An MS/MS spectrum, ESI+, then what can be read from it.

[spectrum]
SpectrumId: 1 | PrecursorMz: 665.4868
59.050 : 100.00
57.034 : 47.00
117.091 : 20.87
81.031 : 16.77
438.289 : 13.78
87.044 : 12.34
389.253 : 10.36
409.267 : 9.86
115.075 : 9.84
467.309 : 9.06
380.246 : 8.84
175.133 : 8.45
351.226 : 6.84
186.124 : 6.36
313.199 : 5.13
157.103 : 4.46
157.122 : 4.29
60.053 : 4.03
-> Small ions: 117.091 C6H13O2+, 115.075 C6H11O2+, 87.044 C4H7O2+, 59.050 C3H7O+. Eluted at 665 s.

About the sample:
Source given for the study: environmental samples
Mass spectrometer: Q Exactive
Study design: Environmental samples from many habitats (soil, sediment, water, plants, animals) contributed to the Earth Microbiome Project were profiled by untargeted LC-MS/MS. The design is a cross-habitat survey without a single intervention; blanks and QC mixes are included.
Run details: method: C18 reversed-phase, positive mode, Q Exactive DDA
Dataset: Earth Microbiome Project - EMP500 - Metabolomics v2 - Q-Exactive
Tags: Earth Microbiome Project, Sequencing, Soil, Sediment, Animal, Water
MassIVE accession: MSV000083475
